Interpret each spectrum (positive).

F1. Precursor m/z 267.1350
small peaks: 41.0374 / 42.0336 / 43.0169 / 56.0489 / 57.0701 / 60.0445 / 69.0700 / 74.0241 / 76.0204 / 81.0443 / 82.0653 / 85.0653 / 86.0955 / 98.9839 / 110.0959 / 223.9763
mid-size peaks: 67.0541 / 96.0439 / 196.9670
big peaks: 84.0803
Tentative composition C13H19N2O4+. Class: Carboxylic acids and derivatives. Eluted at 352 s.

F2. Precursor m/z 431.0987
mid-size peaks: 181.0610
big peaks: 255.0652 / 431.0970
Tentative composition C21H19O10+. Eluted at 557 s.

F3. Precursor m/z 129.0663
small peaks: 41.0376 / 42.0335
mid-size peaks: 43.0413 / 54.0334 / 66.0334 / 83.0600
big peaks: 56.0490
Tentatively 2-Amino-4-cyanobutanoic acid, N#CCCC(N)C(=O)O (C5H8N2O2, [M+H]+). Class: Carboxylic acids and derivatives. Eluted at 1007 s.
Possible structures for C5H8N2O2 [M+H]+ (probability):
2-Amino-4-cyanobutanoic acid, N#CCCC(N)C(=O)O: 0.66
1,2,3,4-tetrahydropyridazine-3-carboxylic acid, O=C(O)C1CC=CNN1: 0.07
1,2,3,6-tetrahydropyrazine-2-carboxylic acid, O=C(O)C1CN=CCN1: 0.07
something else: 0.20

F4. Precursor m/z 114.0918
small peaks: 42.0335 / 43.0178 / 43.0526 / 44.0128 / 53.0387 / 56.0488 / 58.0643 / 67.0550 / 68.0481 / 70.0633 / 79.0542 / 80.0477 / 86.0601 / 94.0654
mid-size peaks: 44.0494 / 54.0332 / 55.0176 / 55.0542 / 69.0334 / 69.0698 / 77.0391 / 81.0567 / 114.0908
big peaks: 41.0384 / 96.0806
[M+H]+ of C6H11NO, probably Caprolactam, OC1=NCCCCC1. Eluted at 435 s.
Possible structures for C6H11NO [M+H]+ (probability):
Caprolactam, OC1=NCCCCC1: 0.81
something else: 0.19

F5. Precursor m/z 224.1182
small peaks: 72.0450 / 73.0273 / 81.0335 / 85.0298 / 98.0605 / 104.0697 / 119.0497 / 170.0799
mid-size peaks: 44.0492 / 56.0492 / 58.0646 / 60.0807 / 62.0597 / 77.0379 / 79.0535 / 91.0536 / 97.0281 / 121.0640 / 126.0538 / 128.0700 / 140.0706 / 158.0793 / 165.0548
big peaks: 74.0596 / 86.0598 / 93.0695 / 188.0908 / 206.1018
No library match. No formula scored well. Small ions: 93.0695 C7H9+, 58.0646 C3H8N+, 44.0492 C2H6N+. Eluted at 983 s.

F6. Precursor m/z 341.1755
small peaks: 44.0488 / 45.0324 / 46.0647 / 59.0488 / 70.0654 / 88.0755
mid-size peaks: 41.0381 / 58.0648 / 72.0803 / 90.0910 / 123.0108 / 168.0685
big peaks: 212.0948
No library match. No formula scored well. Small ions: 90.0910 C4H12NO+, 72.0803 C4H10N+, 41.0381 C3H5+. Eluted at 829 s.

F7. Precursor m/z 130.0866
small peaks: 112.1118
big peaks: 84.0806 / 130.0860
C6H12NO2+; most likely C6H11NO2 as [M+H]+. No structure assigned. Class: Carboxylic acids and derivatives. Eluted at 817 s.
Possible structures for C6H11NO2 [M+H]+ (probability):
Pipecolic acid, O=C(O)C1CCCCN1: 0.30
something else: 0.70

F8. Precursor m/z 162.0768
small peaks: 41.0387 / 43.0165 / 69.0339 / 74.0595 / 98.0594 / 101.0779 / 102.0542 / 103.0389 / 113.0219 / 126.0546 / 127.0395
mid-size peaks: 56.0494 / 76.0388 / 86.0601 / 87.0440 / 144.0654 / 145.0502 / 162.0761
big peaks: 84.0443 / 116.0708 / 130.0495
[M+H]+ of C6H11NO4, probably Glutamic acid gamma methyl ester, COC(=O)CCC(N)C(=O)O. Class: Carboxylic acids and derivatives. Eluted at 735 s.
Possible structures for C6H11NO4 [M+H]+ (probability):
Glutamic acid gamma methyl ester, COC(=O)CCC(N)C(=O)O: 0.82
something else: 0.18

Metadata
Source: Mus musculus
MS platform: Agilent 6545 series quadrupole
Preparation in this study: Feces extracted with methanol-water (3:1) with 13C/15N internal standards; ZIC-pHILIC HILIC LC, Agilent 6545 QTOF, positive mode, data-dependent MS/MS, m/z 85-1200.
Run details: material: feces; strain: C57BL/6; time: day 0; treatment: naive, no treatment; mouse group: C
Dataset: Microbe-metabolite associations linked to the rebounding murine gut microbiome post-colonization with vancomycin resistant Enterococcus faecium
